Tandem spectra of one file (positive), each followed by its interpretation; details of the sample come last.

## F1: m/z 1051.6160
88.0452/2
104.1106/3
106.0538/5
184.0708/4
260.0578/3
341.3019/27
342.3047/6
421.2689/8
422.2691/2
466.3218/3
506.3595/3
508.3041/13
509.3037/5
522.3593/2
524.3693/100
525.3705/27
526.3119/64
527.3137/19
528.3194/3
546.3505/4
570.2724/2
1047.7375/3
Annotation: Tentative composition C48H97N2O18P2+. Some main peaks are unassigned, so the spectrum may be mixed. Elutes at 7.4 min.

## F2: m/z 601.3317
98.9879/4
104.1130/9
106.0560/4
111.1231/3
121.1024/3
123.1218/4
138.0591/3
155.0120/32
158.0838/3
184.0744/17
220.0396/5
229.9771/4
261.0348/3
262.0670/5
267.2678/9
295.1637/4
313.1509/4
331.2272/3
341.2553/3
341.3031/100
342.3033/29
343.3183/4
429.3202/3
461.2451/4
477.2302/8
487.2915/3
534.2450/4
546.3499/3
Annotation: Tentative composition C27H54O12P+. A better scan would help confirm this. Elutes at 7.4 min.

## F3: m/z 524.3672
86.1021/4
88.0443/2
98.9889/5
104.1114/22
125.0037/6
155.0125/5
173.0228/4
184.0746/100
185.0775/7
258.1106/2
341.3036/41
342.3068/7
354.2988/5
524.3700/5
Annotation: The ion is C26H55NO7P+. A better scan would help confirm this. Elutes at 7.4 min.

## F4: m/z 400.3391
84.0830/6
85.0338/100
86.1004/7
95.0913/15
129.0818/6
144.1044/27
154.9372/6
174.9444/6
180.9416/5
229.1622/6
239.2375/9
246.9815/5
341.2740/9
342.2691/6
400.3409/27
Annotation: The ion is C23H46NO4+. A better scan would help confirm this. Some main peaks are unassigned, so the spectrum may be mixed. Elutes at 7.4 min.

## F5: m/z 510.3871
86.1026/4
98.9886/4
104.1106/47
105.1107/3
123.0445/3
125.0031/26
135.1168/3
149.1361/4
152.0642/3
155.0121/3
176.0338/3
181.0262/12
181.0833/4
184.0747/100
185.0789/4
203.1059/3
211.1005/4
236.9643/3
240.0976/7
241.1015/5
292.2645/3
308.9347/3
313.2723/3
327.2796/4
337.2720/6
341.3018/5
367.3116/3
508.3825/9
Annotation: The ion is C26H57NO6P+. A better scan would help confirm this. Elutes at 7.4 min.

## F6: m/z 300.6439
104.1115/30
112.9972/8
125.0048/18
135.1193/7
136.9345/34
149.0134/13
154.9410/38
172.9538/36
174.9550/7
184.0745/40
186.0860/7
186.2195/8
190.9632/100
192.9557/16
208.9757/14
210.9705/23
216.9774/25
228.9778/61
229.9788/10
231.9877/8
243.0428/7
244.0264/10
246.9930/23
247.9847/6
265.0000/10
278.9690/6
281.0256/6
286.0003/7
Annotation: Reads as inorganic or metal-containing ion. A better scan would help confirm this. Elutes at 7.4 min.

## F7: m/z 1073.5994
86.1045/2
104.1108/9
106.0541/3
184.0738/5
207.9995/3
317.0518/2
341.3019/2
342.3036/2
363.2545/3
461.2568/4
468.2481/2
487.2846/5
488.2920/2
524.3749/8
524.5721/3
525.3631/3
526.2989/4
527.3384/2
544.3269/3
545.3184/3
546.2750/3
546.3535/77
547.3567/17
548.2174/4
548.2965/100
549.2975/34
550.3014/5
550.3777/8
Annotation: The ion is C48H96N2NaO18P2+. This ion alone may not settle the call. Some main peaks are unassigned, so the spectrum may be mixed. Elutes at 7.4 min.

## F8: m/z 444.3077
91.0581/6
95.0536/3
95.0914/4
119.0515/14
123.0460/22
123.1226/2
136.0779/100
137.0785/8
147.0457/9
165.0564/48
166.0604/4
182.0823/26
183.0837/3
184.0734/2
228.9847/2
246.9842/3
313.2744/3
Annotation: The ion is C27H42NO4+. A better scan would help confirm this. Some main peaks are unassigned, so the spectrum may be mixed. Elutes at 7.5 min.

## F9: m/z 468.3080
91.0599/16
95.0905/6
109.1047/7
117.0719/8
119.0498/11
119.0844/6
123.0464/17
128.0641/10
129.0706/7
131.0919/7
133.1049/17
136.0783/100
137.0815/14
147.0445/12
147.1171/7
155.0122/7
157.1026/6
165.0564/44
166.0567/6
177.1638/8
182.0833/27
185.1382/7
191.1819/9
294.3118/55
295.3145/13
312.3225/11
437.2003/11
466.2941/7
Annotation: The ion is C29H42NO4+. A better scan would help confirm this. Some main peaks are unassigned, so the spectrum may be mixed. Elutes at 7.5 min.

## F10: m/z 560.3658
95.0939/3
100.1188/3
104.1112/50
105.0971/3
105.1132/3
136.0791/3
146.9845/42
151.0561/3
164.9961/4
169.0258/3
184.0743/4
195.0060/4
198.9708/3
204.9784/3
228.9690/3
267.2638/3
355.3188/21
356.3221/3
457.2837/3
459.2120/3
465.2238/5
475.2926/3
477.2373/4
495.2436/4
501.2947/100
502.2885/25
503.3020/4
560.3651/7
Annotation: A weak lead: LPC 19:0, C27H56NO7P, [M+Na]+. Elutes at 7.6 min.
Annotated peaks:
  m/z 560.3651 precursor
  m/z 501.2947 C24H47NaO7P+ loss of C3H9N
  m/z 146.9845 C4H4O4P+

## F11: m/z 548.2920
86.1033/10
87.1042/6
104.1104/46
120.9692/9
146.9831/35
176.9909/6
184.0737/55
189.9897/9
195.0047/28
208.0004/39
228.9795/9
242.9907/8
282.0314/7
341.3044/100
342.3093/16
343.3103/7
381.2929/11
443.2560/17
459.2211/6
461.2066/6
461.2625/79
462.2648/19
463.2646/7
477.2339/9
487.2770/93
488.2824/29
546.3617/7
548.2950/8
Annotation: A weak lead: LPS 18:0, C24H48NO9P, [M+Na]+. Elutes at 7.6 min.

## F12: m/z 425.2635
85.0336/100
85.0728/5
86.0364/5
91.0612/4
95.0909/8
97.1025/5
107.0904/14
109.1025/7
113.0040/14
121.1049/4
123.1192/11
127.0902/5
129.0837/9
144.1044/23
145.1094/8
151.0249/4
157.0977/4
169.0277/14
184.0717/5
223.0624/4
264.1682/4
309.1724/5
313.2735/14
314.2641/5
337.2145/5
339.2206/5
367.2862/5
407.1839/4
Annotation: Tentative composition C20H42O7P+. Some main peaks are unassigned, so the spectrum may be mixed. Elutes at 7.7 min.

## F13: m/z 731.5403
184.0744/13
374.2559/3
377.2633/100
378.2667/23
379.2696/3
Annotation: Tentative composition C42H76NaO8+. A better scan would help confirm this. Elutes at 7.8 min.

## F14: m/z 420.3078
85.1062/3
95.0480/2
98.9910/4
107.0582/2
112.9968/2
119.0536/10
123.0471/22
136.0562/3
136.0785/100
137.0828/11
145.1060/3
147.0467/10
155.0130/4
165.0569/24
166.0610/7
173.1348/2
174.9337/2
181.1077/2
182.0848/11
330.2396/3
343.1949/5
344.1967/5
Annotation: Tentative composition C25H42NO4+. A better scan would help confirm this. Some main peaks are unassigned, so the spectrum may be mixed. Elutes at 7.8 min.

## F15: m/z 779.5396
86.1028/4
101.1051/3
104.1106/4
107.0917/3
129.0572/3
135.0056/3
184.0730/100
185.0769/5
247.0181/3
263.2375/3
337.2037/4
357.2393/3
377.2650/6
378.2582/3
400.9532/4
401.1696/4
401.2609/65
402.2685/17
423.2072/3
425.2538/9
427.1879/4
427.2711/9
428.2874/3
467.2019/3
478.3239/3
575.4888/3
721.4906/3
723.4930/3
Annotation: Tentative composition C44H77NO8P+. What was isolated is the M+1 isotope of that ion. Elutes at 7.8 min.

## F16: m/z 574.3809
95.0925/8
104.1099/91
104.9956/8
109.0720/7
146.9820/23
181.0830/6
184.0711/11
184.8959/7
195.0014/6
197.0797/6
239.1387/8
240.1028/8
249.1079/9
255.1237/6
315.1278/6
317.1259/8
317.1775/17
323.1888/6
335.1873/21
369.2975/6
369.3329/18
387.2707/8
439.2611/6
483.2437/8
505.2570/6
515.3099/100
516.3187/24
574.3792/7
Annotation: Likely formula C28H58NO7P ([M+Na]+, ion C28H58NNaO7P+). Class: Glycerophospholipids. A better scan would help confirm this. Elutes at 8.0 min.
Annotated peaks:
  m/z 574.3792 precursor
  m/z 515.3099 C25H49NaO7P+ loss of C3H9N
  m/z 369.2975 C20H42NaO4+
  m/z 181.0830 C8H14NaO3+
  m/z 146.9820 C2H5NaO4P+

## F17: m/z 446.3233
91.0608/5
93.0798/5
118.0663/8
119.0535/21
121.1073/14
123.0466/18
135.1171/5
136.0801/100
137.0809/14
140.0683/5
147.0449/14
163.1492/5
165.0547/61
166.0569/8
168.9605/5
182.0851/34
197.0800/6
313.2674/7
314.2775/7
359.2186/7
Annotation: The ion is C27H44NO4+. A better scan would help confirm this. Some main peaks are unassigned, so the spectrum may be mixed. Elutes at 8.0 min.

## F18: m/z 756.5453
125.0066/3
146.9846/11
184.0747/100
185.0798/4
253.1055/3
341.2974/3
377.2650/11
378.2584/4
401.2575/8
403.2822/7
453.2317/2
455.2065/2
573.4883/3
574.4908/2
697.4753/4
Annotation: Tentative composition C42H79NO8P+. A better scan would help confirm this. Elutes at 8.0 min.

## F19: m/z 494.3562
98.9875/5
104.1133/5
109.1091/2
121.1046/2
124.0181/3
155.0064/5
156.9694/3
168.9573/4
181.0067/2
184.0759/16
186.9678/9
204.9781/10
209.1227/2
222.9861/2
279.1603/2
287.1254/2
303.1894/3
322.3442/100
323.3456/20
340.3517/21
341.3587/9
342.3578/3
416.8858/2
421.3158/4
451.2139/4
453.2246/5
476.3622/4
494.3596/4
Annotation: The ion is C25H53NO6P+. A better scan would help confirm this. Elutes at 8.1 min.

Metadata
Species: Mus musculus
Instrument: maXis 4G
Preparation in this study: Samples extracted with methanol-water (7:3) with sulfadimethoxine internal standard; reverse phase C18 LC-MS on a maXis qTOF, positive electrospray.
This injection: extract: methanol-water (7:3); treatment: PLT bile acid gavage; material: duodenum
Dataset: Bile acids gavage experiment
MassIVE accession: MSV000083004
